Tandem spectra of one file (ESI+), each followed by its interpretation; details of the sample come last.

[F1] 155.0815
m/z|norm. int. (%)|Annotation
72.9368|100|
109.0756|33|C6H9N2+ (CH2O2 lost)
67.0539|30|C5H7+ (C2H4N2O2 lost)
90.9473|30|
113.9632|27|
82.0648|20|C5H8N+ (C2H3NO2 lost)
100.0753|18|C5H10NO+ (C2HNO lost)
128.0701|16|C6H10NO2+ (HCN lost)
70.0648|16|C4H8N+ (C3H3NO2 lost)
81.0696|15|C6H9+ (CH2N2O2 lost)
43.0177|13|C2H3O+ (C5H8N2O lost)
55.0540|10|C4H7+ (C3H4N2O2 lost)
109.1008|8|
95.0851|7|
81.9526|7|
63.9420|6|
67.0288|6|C3H3N2+ (C4H8O2 lost)
41.0384|6|C3H5+ (C4H6N2O2 lost)
43.0541|5|C3H7+ (C4H4N2O2 lost)
99.9631|4|
79.0540|4|C6H7+ (CH4N2O2 lost)
Best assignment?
Best ion formula, uncertain: C7H11N2O2+. Confidence 0.84. The spectrum may be mixed. Retention 2.1 min. Energy setting: 35.

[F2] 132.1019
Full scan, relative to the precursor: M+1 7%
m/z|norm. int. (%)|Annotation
86.0961|100|C5H12N+ (CH2O2 lost)
44.0493|25|C2H6N+ (C4H8O2 lost)
43.0541|9|C3H7+ (C3H7NO2 lost)
41.0384|8|C3H5+ (C3H9NO2 lost)
What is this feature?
Tentatively Leucine, CC(C)CC(N)C(=O)O or a related isomer (C6H13NO2, [M+H]+). Class: Carboxylic acids and derivatives. Confidence 0.56. Retention 2.1 min. Energy setting: 35.
Structure candidates for C6H13NO2 [M+H]+, most likely first: 0.56 Leucine, CC(C)CC(N)C(=O)O; 0.44 not listed

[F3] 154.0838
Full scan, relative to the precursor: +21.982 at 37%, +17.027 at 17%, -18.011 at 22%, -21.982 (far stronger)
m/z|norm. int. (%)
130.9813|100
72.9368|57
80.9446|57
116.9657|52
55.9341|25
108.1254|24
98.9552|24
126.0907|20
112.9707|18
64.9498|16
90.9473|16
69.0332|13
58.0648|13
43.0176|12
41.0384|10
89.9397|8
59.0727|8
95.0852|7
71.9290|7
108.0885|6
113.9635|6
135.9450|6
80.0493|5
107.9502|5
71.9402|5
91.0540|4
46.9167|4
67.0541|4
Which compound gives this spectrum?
The ion is C6H13NNaO2+. This ion alone may not settle the call. Some main peaks are unassigned, so the spectrum may be mixed. Retention 2.1 min. Energy setting: 35.

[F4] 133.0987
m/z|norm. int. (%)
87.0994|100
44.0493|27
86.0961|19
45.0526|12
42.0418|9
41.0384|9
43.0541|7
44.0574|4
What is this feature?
Small ions: 86.0961 C5H12N+, 44.0493 C2H6N+, 43.0541 C3H7+, 41.0384 C3H5+. Possible markers: 86.0961 (leucine or isoleucine immonium). The spectrum may be mixed. Retention 2.1 min. Energy setting: 35.

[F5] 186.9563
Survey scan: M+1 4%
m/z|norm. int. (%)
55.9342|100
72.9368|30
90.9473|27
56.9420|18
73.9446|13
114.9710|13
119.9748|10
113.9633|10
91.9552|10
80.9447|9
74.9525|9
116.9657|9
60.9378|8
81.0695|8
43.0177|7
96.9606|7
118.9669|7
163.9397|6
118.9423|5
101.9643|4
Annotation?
Likely inorganic or metal-containing ion. Confidence 0.80. Retention 2.2 min. Energy setting: 35.

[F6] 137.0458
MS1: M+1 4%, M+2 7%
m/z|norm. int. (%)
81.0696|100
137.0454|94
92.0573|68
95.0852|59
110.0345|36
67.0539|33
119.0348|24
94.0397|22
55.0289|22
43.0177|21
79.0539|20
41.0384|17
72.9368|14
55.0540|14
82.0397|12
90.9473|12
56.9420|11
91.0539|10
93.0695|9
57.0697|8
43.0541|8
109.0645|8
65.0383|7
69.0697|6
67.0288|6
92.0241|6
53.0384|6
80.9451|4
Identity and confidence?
Likely Hypoxanthine, Oc1ncnc2nc[nH]c12 (C5H4N4O, [M+H]+). Some main peaks are unassigned, so the spectrum may be mixed. Retention 2.3 min. Energy setting: 35.

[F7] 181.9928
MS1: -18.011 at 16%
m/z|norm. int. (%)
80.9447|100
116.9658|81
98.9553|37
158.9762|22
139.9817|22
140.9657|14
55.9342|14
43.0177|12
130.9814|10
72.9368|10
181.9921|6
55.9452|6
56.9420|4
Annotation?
Likely inorganic or metal-containing ion. Confidence 0.80. Retention 2.5 min. Energy setting: 35.

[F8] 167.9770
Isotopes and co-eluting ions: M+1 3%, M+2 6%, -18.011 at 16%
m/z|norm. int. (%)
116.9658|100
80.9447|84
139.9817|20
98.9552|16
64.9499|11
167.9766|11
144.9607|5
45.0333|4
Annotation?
Likely inorganic or metal-containing ion. Confidence 0.80. Retention 2.6 min. Energy setting: 35.

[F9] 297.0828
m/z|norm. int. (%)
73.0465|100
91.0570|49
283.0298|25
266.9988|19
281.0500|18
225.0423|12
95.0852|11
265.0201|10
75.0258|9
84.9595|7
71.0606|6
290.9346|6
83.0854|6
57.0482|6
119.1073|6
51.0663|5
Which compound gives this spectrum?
Reads as iron adduct ion (FeC10H25O4S+). Confidence 0.68. Retention 2.7 min. Energy setting: 35.

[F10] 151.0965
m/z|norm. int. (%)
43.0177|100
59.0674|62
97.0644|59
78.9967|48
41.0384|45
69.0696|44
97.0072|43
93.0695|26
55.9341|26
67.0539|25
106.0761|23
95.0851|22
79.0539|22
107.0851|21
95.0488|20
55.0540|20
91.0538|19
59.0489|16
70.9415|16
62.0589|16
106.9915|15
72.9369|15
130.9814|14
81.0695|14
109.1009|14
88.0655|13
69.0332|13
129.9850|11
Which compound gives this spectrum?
Likely formula C6H14O4 ([M+H]+, ion C6H15O4+). Some main peaks are unassigned, so the spectrum may be mixed. The spectrum may be mixed. Retention 2.8 min. Energy setting: 35.

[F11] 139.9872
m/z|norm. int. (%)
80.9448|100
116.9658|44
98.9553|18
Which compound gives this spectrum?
Likely inorganic or metal-containing ion. Confidence 0.80. The spectrum may be mixed. Retention 2.9 min. Energy setting: 35.

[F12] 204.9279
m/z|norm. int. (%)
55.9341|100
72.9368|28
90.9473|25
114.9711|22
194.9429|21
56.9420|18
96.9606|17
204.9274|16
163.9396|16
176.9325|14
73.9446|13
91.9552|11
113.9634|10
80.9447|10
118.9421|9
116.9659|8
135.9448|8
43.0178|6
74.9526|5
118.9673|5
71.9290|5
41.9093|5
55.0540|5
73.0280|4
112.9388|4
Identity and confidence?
Likely inorganic or metal-containing ion. Confidence 0.80. Retention 3.1 min. Energy setting: 35.

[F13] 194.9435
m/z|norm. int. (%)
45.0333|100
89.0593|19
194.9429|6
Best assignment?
Formula candidates: C6H5Cl2OS+ (58% of fragment height). The spectrum may be mixed. Retention 3.1 min. Energy setting: 35.

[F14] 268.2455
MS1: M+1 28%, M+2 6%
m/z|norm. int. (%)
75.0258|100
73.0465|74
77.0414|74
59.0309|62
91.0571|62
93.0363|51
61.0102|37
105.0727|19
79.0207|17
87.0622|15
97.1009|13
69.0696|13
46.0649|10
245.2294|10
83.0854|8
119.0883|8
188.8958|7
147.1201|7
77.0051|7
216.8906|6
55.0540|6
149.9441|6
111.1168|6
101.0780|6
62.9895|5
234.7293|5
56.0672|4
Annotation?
Small ions: 55.0540 C4H7+, 46.0649 C2H8N+. Retention 3.3 min. Energy setting: 35.

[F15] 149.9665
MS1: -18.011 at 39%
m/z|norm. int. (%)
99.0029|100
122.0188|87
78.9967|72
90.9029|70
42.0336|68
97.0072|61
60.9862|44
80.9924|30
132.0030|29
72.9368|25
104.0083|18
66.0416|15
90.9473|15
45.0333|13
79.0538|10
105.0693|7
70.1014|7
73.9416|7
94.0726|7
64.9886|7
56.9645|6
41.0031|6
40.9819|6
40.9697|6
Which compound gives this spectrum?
Not annotated. Retention 3.4 min. Energy setting: 35.

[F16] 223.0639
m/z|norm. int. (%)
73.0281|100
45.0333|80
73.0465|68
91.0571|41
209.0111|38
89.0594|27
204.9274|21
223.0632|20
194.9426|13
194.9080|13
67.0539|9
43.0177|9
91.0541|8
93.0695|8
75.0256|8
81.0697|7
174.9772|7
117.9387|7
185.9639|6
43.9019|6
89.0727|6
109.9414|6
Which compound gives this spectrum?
Small ions: 93.0695 C7H9+, 91.0541 C7H7+, 89.0594 C4H9O2+, 81.0697 C6H9+, 73.0281 C3H5O2+, 67.0539 C5H7+, 45.0333 C2H5O+, 43.0177 C2H3O+. Possible markers: 89.0594 (polyethylene glycol unit). Retention 3.6 min. Energy setting: 35.

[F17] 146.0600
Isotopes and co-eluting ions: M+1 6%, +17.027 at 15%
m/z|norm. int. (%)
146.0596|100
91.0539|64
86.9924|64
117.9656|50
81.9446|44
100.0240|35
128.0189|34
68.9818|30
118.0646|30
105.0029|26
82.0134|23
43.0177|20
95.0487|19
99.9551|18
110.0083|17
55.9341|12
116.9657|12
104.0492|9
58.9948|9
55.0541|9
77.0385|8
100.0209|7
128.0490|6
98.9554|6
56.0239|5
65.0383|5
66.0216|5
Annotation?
The ion is C9H8NO+. May be an in-source fragment. Some main peaks are unassigned, so the spectrum may be mixed. Retention 3.7 min. Energy setting: 35.

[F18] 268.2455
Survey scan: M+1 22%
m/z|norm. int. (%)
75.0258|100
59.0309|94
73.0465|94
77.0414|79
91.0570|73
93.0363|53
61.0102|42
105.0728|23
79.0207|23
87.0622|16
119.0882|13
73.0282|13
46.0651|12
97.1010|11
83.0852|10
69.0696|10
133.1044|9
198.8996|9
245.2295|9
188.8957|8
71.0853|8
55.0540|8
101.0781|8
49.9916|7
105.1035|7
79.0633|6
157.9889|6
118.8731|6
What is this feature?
Small ions: 55.0540 C4H7+, 46.0651 C2H8N+. Retention 3.8 min. Energy setting: 35.

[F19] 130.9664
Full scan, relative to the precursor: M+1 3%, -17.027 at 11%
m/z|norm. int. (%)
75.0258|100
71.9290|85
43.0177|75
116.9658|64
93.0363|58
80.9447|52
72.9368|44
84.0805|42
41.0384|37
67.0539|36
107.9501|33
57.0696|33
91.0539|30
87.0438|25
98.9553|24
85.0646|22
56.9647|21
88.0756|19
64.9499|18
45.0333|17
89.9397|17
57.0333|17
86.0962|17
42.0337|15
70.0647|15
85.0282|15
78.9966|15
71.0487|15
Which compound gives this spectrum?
Neutral losses: C2H2O3 to 56.9647. Retention 3.8 min. Energy setting: 35.

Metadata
Organism: Homo sapiens
Mass spectrometer: Thermo Orbitrap Fusion Lumos Tribrid
Sample metadata: treatment: CD19 CAR T cell therapy; clinical group: leukemia, long-term responder to CD19 CAR T therapy; material: bone marrow serum; time: day 28 after CAR T infusion; method: reversed-phase positive; sample source: Bone marrow serum
Project: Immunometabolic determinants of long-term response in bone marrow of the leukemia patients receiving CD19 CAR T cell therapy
